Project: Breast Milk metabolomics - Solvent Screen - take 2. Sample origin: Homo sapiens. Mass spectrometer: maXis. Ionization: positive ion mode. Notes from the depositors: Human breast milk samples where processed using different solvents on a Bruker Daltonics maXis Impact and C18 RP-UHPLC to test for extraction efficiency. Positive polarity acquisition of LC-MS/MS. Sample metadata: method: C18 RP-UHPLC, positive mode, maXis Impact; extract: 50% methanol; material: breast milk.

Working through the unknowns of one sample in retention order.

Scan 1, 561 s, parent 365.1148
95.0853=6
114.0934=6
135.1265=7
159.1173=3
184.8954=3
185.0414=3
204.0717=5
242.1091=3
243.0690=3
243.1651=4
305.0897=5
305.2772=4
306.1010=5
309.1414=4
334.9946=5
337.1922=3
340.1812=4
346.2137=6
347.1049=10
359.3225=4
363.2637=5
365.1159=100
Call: Tentatively Cn1c(-c2c(CCC(=O)O)oc3cc(O)ccc3c2=O)nc2ccccc21 (C20H16N2O5, [M+H]+).

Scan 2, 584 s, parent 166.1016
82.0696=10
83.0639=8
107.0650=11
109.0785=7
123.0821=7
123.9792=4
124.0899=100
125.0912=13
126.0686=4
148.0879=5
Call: Mass differences fit C2H2O to 124.0899. Fragments with one fitting formula: 123.0821 C8H11O+. Formula: undetermined. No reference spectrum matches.

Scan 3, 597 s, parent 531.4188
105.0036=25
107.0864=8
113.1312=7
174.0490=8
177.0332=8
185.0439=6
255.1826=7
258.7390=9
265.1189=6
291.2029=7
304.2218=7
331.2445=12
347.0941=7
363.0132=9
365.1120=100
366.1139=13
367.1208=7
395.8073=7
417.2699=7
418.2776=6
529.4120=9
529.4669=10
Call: Fragments with one fitting formula: 113.1312 C8H17+, 107.0864 C8H11+. Formula: undetermined. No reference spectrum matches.

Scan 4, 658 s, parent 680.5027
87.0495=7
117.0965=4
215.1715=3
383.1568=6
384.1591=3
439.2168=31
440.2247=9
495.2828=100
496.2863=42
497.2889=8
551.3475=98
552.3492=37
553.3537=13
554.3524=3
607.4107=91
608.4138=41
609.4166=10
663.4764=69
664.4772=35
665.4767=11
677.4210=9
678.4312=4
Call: Mass differences fit NH3 to 663.4764. Candidate ion formulas, none certain: C34H70N3O10+ 0.09. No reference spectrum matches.

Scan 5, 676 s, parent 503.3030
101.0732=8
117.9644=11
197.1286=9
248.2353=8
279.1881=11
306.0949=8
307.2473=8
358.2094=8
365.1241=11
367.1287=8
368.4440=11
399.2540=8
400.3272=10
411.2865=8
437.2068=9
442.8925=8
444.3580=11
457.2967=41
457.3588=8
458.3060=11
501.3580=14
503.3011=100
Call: Mass differences fit CH2O2 to 457.2967. Formula: undetermined. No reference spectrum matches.

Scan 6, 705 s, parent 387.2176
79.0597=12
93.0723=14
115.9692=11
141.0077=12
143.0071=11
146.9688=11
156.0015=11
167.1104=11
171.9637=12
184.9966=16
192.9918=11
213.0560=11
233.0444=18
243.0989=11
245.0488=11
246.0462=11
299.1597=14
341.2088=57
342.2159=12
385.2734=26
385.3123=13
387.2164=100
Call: Ion formula probably C23H31O5+. Some main peaks are unassigned, so the spectrum may be mixed.

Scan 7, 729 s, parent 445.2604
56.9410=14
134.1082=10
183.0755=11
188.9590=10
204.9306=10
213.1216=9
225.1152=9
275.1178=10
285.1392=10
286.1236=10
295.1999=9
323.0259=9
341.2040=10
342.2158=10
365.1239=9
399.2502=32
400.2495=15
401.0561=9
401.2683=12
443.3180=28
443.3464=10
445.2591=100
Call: Mass differences fit CO2 to 401.2683. Formula: undetermined. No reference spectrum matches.

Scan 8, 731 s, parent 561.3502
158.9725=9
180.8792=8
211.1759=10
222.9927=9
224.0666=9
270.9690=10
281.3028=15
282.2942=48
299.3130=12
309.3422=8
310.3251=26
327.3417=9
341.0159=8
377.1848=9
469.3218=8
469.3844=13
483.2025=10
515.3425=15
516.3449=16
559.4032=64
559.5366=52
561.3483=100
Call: Mass differences fit CH2O2 to 515.3425. Formula: undetermined. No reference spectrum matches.

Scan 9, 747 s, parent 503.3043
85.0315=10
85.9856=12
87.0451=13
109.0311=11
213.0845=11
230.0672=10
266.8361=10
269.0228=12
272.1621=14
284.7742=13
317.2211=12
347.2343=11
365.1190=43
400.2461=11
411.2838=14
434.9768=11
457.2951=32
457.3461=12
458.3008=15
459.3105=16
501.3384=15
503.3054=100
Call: Mass differences fit CO2 to 459.3105, CH2O2 to 457.2951. Fragments with one fitting formula: 87.0451 C4H7O2+. Formula: undetermined. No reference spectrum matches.

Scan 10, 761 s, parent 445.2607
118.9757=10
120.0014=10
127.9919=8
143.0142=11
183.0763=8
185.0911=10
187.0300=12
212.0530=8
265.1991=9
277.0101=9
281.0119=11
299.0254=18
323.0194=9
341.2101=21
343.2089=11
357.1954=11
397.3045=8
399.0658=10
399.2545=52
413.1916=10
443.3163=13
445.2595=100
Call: Mass differences fit CH2O2 to 399.2545, C6H12O6 to 265.1991. Formula: undetermined. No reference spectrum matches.
